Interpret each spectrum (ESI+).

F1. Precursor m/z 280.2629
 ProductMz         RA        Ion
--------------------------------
   67.0542         44    C5H7+
   69.0698         49    C5H9+
   81.0698         83    C6H9+
   83.0854         51   C6H11+
   95.0854         92   C7H11+
   97.1010         40   C7H13+
  109.1010         57   C8H13+
  121.1010         21
  123.1166         35   C9H15+
  135.1165         20  C10H15+
  137.1323         20  C10H17+
  245.2260         57  C18H29+
  263.2364         87 C18H31O+
  280.2627        100 C18H34NO+ precursor
A weak lead: FA 18:2 amide, C18H33NO, [M+H]+. Observed at 446 s.

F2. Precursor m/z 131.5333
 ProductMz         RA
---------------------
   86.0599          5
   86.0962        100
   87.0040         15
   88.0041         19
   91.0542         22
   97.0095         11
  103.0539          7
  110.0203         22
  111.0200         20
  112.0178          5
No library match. No formula scored well. Observed at 446 s.

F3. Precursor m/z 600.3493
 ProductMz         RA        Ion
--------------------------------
   62.0602          3  C2H8NO+
   67.0543          3    C5H7+
   81.0697          4    C6H9+
   95.0853          3   C7H11+
   97.0259          8 C3H6NaO2+
  217.0467          5 C10H10NaO4+
  235.0572         23 C10H12NaO5+
  277.0676          3 C12H14NaO6+
  295.0780         12 C12H16NaO7+
  306.2784         16 C20H36NO+
  346.2707         11 C20H37NNaO2+
  540.3286         29 C30H47NNaO6+
  541.3317          5
  600.3494        100 C32H51NNaO8+ precursor
Ion formula probably C32H51NNaO8+. Observed at 447 s.

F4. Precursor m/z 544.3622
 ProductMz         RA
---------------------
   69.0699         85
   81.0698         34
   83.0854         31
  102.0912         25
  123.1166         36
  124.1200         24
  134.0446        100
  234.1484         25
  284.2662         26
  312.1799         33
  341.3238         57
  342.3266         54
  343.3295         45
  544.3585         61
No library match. No formula scored well. Fragments with one fitting formula: 123.1166 C9H15+, 102.0912 C5H12NO+, 83.0854 C6H11+, 81.0698 C6H9+, 69.0699 C5H9+. Observed at 448 s.

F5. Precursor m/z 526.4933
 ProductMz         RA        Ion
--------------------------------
   69.0698          3    C5H9+
  156.1380         67 C9H18NO+
  170.1536          4 C10H20NO+
  184.1693         29 C11H22NO+
  200.1643          5 C11H22NO2+
  354.3358          4 C22H44NO2+
  526.4934        100 C31H64N3O3+ precursor
Ion formula probably C31H64N3O3+. This scan alone may not settle the call. Observed at 448 s.

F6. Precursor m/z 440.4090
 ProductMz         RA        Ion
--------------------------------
   62.0602         13  C2H8NO+
   69.0699         12    C5H9+
   81.0698         12    C6H9+
   95.0854          9   C7H11+
  102.0912         12 C5H12NO+
  145.1009          9  C11H13+
  196.0966         17
  201.1634         45  C15H21+
  283.2625         38 C18H35O2+
  300.2892         10 C18H38NO2+
  340.3201         62 C21H42NO2+
  382.2367         13
  400.2475         24
  440.4087        100 C27H54NO3+ precursor
Ion formula probably C27H54NO3+. Observed at 448 s.
Ranked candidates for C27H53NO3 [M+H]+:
  CCCCCCCCCCCCCCCC(=O)OCCN1C(C)(C)CC(O)CC1(C)C (in silico) (0.14)
  something else (0.86)

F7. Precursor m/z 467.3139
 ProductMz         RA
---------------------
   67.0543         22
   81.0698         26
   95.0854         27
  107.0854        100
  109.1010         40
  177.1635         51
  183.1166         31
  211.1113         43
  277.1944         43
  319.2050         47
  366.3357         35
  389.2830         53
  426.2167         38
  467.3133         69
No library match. No formula scored well. Fragments with one fitting formula: 109.1010 C8H13+, 107.0854 C8H11+, 95.0854 C7H11+, 81.0698 C6H9+, 67.0543 C5H7+. Observed at 449 s.

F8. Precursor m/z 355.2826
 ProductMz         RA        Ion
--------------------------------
   67.0542         53    C5H7+
   69.0698         38    C5H9+
   81.0698         96    C6H9+
   83.0854         37   C6H11+
   95.0854        100   C7H11+
   97.1010         31   C7H13+
  109.1010         70   C8H13+
  121.1010         40
  123.1166         46   C9H15+
  161.1322         29  C12H17+
  245.2259         68  C18H29+
  263.2365         79 C18H31O+
  337.2725         50 C21H37O3+
  355.2819         35 C21H39O4+ precursor
C21H39O4+; most likely C21H38O4 as [M+H]+. No structure assigned. Observed at 449 s.

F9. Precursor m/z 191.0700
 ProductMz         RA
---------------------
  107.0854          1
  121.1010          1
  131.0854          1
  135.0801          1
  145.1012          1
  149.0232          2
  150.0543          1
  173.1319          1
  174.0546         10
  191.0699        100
The ion is C11H11O3+. May be an in-source fragment. Observed at 450 s.

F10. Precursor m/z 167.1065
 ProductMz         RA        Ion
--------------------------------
   67.0542          3    C5H7+
   79.0541         11    C6H7+
   81.0698          8    C6H9+
   84.9596         10
   93.0698          9    C7H9+
   97.0646          6   C6H9O+
  107.0854          6   C8H11+
  111.0439          6  C6H7O2+
  121.1010         13
  125.0595         17  C7H9O2+
  149.0596          3
  149.0959          7 C10H13O+
  150.0546          3
  167.1064        100 C10H15O2+ precursor
C10H15O2+; most likely C10H14O2 as [M+H]+. No structure assigned. Observed at 451 s.
Ranked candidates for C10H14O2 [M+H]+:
  Perillic acid, C=C(C)C1CC=C(C(=O)O)CC1 (0.20)
  myrtenic acid, CC1(C)C2CC=C(C(=O)O)C1C2 (0.06)
  something else (0.74)

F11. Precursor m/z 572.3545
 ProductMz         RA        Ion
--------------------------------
  249.0729         20 C11H14NaO5+
  346.2708        100 C20H37NNaO2+
  347.2742         12
  540.3288          4 C30H47NNaO6+
  572.3545         91 C31H51NNaO7+ precursor
Ion formula probably C31H51NNaO7+. This ion alone may not settle the call. Observed at 451 s.

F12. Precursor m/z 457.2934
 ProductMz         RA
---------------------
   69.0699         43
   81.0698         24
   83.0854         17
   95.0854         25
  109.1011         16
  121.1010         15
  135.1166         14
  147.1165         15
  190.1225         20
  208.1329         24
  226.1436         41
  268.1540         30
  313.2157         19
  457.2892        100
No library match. No formula scored well. Fragments with one fitting formula: 147.1165 C11H15+, 135.1166 C10H15+, 109.1011 C8H13+, 95.0854 C7H11+, 83.0854 C6H11+, 81.0698 C6H9+, 69.0699 C5H9+. Observed at 453 s.

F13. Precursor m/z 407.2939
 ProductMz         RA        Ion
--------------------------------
   69.0699         24    C5H9+
   71.0855         22   C5H11+
   83.0854         13   C6H11+
   95.0854         20   C7H11+
  107.0854         21   C8H11+
  154.0496        100
  173.0958         32 C12H13O+
  210.1122         85
  211.1121         30 C15H15O+
  237.1270         22 C17H17O+
  263.1428         12 C19H19O+
  265.1583         18 C19H21O+
  389.2834         20 C28H37O+
  407.2934         77 C28H39O2+ precursor
Ion formula probably C28H39O2+. This ion alone may not settle the call. Observed at 453 s.

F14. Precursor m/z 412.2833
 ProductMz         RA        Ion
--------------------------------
   69.0699         23    C5H9+
   95.0854         10   C7H11+
  170.1173         16 C9H16NO2+
  182.1173         63 C10H16NO2+
  196.0964         10 C10H14NO3+
  213.1635         15  C16H21+
  214.1071        100
  225.1635         10  C17H21+
  231.1739          9 C16H23O+
  253.1947          9  C19H25+
  269.1898         13 C19H25O+
  271.2054         13 C19H27O+
  394.2738         27 C26H36NO2+
  412.2829         92 C26H38NO3+ precursor
The ion is C26H38NO3+. Likely class: Prenol lipids. Observed at 453 s.

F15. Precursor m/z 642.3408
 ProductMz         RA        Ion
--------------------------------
  107.0489         10   C7H7O+
  133.0646         11   C9H9O+
  135.0802         92  C9H11O+
  147.0803          6 C10H11O+
  159.0804          5 C11H11O+
  161.0958          9 C11H13O+
  173.0959         12 C12H13O+
  191.1064        100 C12H15O2+ from *C(C)(C)c1ccc(OCC2CO2)cc1
  192.1095          6
  325.1790          9 C21H25O3+
  475.2469         10 C30H35O5+
[M+NH4]+ of C39H44O7, probably CC(C)(c1ccc(OCC(O)COc2ccc(C(C)(C)c3ccc(OCC4CO4)cc3)cc2)cc1)c1ccc(OCC2CO2)cc1. Likely class: Benzene and substituted derivatives. Observed at 455 s.
Ranked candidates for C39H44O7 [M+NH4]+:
  CC(C)(c1ccc(OCC(O)COc2ccc(C(C)(C)c3ccc(OCC4CO4)cc3)cc2)cc1)c1ccc(OCC2CO2)cc1 (0.70)
  something else (0.30)

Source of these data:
Species: Alternaria
Acquired on: Q Exactive
Run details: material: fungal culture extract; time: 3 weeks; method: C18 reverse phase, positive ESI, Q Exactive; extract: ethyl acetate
Data set: Chemical and Genetic Fungal Diversity
Keywords: LCMS, ALTERNARIA
